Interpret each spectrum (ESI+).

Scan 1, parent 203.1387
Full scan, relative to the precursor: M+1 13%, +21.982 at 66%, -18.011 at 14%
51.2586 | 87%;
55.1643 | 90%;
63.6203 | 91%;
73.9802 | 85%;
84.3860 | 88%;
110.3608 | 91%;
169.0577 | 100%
Ion formula C9H19N2O3+; adduct and structure open. This scan alone may not settle the call. Some main peaks are unassigned, so the spectrum may be mixed. It comes off at 18.2 min. Energy setting: 50.

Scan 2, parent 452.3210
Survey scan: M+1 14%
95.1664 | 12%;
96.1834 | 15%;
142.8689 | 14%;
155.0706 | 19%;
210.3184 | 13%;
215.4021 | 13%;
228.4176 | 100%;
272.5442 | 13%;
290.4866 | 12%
Ion formula C22H46NO8+; adduct and structure open. This scan alone may not settle the call. Some main peaks are unassigned, so the spectrum may be mixed. It comes off at 18.2 min. Energy setting: 50.

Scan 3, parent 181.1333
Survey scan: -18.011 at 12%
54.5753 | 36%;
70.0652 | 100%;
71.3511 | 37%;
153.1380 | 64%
Ion formula C10H17N2O+; adduct and structure open. Confidence 1.00. It comes off at 18.2 min. Energy setting: 50.
Fragment ions: m/z 70.0652 C4H8N+ (C6H9NO lost); m/z 153.1380 C9H17N2+ (CO lost)

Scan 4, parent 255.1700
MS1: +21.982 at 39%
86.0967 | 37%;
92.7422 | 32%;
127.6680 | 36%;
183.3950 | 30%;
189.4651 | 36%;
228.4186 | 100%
Ion formula C13H23N2O3+; adduct and structure open. This scan alone may not settle the call. Some main peaks are unassigned, so the spectrum may be mixed. It comes off at 18.2 min. Energy setting: 50.

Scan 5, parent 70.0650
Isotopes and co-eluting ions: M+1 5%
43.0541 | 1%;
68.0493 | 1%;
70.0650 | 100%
Ion formula C4H8N+; adduct and structure open. Confidence 0.99. It comes off at 18.2 min. Energy setting: 50.
Fragment ions: m/z 43.0541 C3H7+ (HCN lost); m/z 70.0650 C4H8N+ precursor

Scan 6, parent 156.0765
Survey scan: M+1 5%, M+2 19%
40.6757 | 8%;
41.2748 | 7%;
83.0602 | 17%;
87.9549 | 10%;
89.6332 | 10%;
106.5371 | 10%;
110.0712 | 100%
Tentatively histidine, NC(Cc1c[nH]cn1)C(=O)O (C6H9N3O2, [M+H]+). Class: Carboxylic acids and derivatives. Confidence 0.55. It comes off at 18.2 min. Energy setting: 50.
Candidates for C6H9N3O2 [M+H]+, with the chance of each: histidine, NC(Cc1c[nH]cn1)C(=O)O: 0.55; other: 0.45
Fragment ions: m/z 83.0602 C4H7N2+ (C2H3NO2 lost); m/z 110.0712 C5H8N3+ (CH2O2 lost)

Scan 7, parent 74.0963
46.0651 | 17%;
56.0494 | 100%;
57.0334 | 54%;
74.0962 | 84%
Ion C4H12N+, likely [M+H]+ of C4H11N; structure open. The spectrum may be mixed. It comes off at 18.2 min. Energy setting: 50.

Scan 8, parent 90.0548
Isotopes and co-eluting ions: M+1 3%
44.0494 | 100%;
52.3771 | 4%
Ion formula C3H8NO2+; adduct and structure open. This scan alone may not settle the call. Confidence 0.98. It comes off at 18.2 min. Energy setting: 50.
Candidates for C3H7NO2 [M+H]+, with the chance of each: Alanine, CC(N)C(=O)O: 0.10; beta-Alanine, NCCC(=O)O: 0.03; Sarcosine, CNCC(=O)O: 0.03; other: 0.84
Fragment ions: m/z 44.0494 C2H6N+ (CH2O2 lost)

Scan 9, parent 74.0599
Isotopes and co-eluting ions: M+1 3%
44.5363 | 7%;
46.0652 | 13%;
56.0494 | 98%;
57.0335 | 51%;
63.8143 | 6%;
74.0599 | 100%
Ion C3H8NO+, likely [M+H]+ of C3H7NO; structure open. Confidence 0.89. It comes off at 18.2 min. Energy setting: 50.
Candidates for C3H7NO [M+H]+, with the chance of each: Aminoacetone, CC(=O)CN: 0.39; Propanamide, CCC(N)=O: 0.09; 2-aminoprop-2-en-1-ol, C=C(N)CO: 0.03; other: 0.49
Fragment ions: m/z 46.0652 C2H8N+ (CO lost); m/z 56.0494 C3H6N+ (H2O lost); m/z 57.0335 C3H5O+ (NH3 lost); m/z 74.0599 C3H8NO+ precursor

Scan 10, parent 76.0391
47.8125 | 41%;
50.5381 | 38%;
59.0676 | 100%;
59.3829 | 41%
Tentative composition C2H6NO2+. This scan alone may not settle the call. Some main peaks are unassigned, so the spectrum may be mixed. It comes off at 18.2 min. Energy setting: 50.

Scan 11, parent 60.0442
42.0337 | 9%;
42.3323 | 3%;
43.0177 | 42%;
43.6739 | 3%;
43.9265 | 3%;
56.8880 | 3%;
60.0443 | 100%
Ion formula C2H6NO+; adduct and structure open. Confidence 0.99. It comes off at 18.2 min. Energy setting: 50.
Fragment ions: m/z 42.0337 C2H4N+ (H2O lost); m/z 43.0177 C2H3O+ (NH3 lost); m/z 60.0443 C2H6NO+ precursor

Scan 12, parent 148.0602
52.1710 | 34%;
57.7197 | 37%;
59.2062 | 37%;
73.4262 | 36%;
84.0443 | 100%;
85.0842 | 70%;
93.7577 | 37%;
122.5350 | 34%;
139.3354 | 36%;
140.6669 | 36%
Ion formula C5H10NO4+; adduct and structure open. This scan alone may not settle the call. Some main peaks are unassigned, so the spectrum may be mixed. The spectrum may be mixed. It comes off at 18.2 min. Energy setting: 50.

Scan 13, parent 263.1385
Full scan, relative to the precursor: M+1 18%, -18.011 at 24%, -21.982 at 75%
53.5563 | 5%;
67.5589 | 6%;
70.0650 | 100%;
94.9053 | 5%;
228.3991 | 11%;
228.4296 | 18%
Ion C14H19N2O3+, likely [M+H]+ of C14H18N2O3; structure open. This scan alone may not settle the call. Confidence 0.91. It comes off at 18.2 min. Energy setting: 50.
Candidates for C14H18N2O3 [M+H]+, with the chance of each: Prolylyphenylalanine, O=C(O)C(Cc1ccccc1)NC(=O)C1CCCN1: 0.29; other: 0.71
Fragment ions: m/z 70.0650 C4H8N+ (C10H11NO3 lost)

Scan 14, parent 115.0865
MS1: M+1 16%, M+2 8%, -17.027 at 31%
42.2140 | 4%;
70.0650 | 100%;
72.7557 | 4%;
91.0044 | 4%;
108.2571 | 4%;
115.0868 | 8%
Ion C5H11N2O+, likely [M+H]+ of C5H10N2O; structure open. Class: Carboxylic acids and derivatives. This scan alone may not settle the call. Confidence 0.78. It comes off at 18.2 min. Energy setting: 50.
Candidates for C5H10N2O [M+H]+, with the chance of each: prolinamide, NC(=O)C1CCCN1: 0.29; 3-aminopiperidin-2-one, NC1CCCNC1=O: 0.03; other: 0.68
Fragment ions: m/z 70.0650 C4H8N+ (CH3NO lost); m/z 115.0868 C5H11N2O+ precursor

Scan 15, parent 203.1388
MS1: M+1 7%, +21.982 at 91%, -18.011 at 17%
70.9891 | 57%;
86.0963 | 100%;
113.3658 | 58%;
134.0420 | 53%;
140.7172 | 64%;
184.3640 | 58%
Tentative composition C9H19N2O3+. Some main peaks are unassigned, so the spectrum may be mixed. It comes off at 18.2 min. Energy setting: 50.

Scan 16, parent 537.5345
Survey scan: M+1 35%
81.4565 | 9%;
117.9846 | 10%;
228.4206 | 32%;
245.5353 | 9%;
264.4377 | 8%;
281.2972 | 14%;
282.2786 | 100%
Tentatively N-[2-(hexadecanoylamino)ethyl]hexadecanamide, CCCCCCCCCCCCCCCC(=O)NCCNC(=O)CCCCCCCCCCCCCCC or a related isomer (C34H68N2O2, [M+H]+). Class: Fatty Acyls. Confidence 0.56. It comes off at 18.2 min. Energy setting: 50.
Candidates for C34H68N2O2 [M+H]+, with the chance of each: N-[2-(hexadecanoylamino)ethyl]hexadecanamide, CCCCCCCCCCCCCCCC(=O)NCCNC(=O)CCCCCCCCCCCCCCC: 0.56; 2-hexyl-N-[2-(2-hexyldecanoylamino)ethyl]decanamide, CCCCCCCCC(CCCCCC)C(=O)NCCNC(=O)C(CCCCCC)CCCCCCCC: 0.08; other: 0.36
Fragment ions: m/z 282.2786 C18H36NO+

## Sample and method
Source: Escherichia coli
MS platform: Thermo Orbitrap Exploris 240
Treatment: untreated growth control
Material: culture supernatant
Time: 2 h
Strain: clinical isolate
This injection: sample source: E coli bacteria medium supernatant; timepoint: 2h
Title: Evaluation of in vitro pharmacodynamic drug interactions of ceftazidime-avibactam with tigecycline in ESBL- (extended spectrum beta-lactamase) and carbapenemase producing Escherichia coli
